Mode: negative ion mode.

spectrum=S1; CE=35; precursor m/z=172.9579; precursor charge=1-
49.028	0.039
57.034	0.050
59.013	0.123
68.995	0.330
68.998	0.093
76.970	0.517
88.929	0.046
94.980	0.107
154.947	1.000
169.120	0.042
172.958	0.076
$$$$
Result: Likely inorganic or metal-containing ion. Retention time: 5.8 min.

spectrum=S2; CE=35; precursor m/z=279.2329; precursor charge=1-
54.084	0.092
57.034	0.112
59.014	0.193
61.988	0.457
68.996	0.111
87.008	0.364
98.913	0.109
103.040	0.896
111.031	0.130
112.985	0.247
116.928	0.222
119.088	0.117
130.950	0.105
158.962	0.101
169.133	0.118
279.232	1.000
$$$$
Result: Ion formula probably C18H31O2-. Possibly formed in the source. Some main peaks are unassigned, so the spectrum may be mixed. Retention time: 5.8 min.

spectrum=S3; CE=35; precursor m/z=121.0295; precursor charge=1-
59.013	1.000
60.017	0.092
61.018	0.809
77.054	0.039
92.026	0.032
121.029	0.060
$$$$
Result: Ion C7H5O2-, likely [M-H]- of C7H6O2; structure open. Retention time: 5.8 min.

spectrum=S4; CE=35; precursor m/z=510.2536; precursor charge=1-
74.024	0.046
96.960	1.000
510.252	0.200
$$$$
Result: Tentatively CC(CCC(=O)NCC(=O)O)C1CCC2C3CC=C4CC(OS(=O)(=O)O)CCC4(C)C3CCC12C or a related isomer (C26H41NO7S, [M-H]-). Likely class: Steroids and steroid derivatives. Retention time: 5.7 min.
Fragment ions: 74.024 = C2H4NO2-; 96.960 = HO4S-; 510.252 = precursor
Possible structures for C26H41NO7S [M-H]- (probability): CC(CCC(=O)NCC(=O)O)C1CCC2C3CC=C4CC(OS(=O)(=O)O)CCC4(C)C3CCC12C, p=0.43; none of these, p=0.57

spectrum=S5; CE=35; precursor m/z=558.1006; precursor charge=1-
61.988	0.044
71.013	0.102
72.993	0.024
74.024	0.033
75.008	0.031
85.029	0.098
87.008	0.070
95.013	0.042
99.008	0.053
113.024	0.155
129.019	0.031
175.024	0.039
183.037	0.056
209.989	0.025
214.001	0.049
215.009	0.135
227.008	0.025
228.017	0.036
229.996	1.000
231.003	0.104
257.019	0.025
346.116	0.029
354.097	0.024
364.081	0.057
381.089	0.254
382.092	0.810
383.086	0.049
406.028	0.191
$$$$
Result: Fragments with one fitting formula: 113.024 C5H5O3-, 99.008 C4H3O3-, 87.008 C3H3O3-, 85.029 C4H5O2-, 71.013 C3H3O2-. Possible markers: 113.024 (hexuronic acid or hexose fragment). The spectrum may be mixed. Retention time: 5.8 min.

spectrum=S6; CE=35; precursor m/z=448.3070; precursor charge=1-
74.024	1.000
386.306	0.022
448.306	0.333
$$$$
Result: Tentatively glycodeoxycholic acid, CC(CCC(=O)NCC(=O)O)C1CCC2C3CCC4CC(O)CCC4(C)C3CC(O)C12C or a related isomer (C26H43NO5, [M-H]-). Likely class: Steroids and steroid derivatives. Retention time: 5.8 min.
Fragment ions: 74.024 = C2H4NO2-; 448.306 = precursor
Possible structures for C26H43NO5 [M-H]- (probability): glycodeoxycholic acid, CC(CCC(=O)NCC(=O)O)C1CCC2C3CCC4CC(O)CCC4(C)C3CC(O)C12C, p=0.48; Glycohyodeoxycholic acid, CC(CCC(=O)NCC(=O)O)C1CCC2C3CC(O)C4CC(O)CCC4(C)C3CCC12C, p=0.17; Glycoursodeoxycholic acid, CC(CCC(=O)NCC(=O)O)C1CCC2C3C(O)CC4CC(O)CCC4(C)C3CCC12C, p=0.05; CC(CCC(=O)O)C1CCC2C3C(O)CC4CC(OC(=O)CN)CCC4(C)C3CCC12C, p=0.04; none of these, p=0.26

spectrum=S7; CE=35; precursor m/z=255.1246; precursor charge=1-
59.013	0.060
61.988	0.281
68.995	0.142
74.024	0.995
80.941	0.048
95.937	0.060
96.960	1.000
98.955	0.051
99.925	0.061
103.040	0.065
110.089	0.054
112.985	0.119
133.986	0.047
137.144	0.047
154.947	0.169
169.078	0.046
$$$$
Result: Fragments with one fitting formula: 103.040 C4H7O3-, 59.013 C2H3O2-. The spectrum may be mixed. Retention time: 5.7 min.

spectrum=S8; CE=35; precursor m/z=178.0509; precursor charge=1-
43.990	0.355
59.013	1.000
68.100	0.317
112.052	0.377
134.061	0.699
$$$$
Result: Ion C9H8NO3-, likely [M-H]- of C9H9NO3; structure open. Retention time: 5.8 min.
Fragment ions: 59.013 = C2H3O2-; 134.061 = C8H8NO- (loss of CO2)
Possible structures for C9H9NO3 [M-H]- (probability): 4-Acetamidobenzoic acid, CC(=O)Nc1ccc(C(=O)O)cc1, p=0.30; Hippuric acid, O=C(O)CNC(=O)c1ccccc1, p=0.04; none of these, p=0.66

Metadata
Species: Homo sapiens
MS platform: Thermo Orbitrap Fusion Lumos Tribrid
Material: bone marrow serum
Treatment: CD19 CAR T cell therapy
Time: day 28 after CAR T infusion
Method: HILIC negative
Clinical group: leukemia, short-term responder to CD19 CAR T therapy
Sample metadata: outcome: Short term responders
Title: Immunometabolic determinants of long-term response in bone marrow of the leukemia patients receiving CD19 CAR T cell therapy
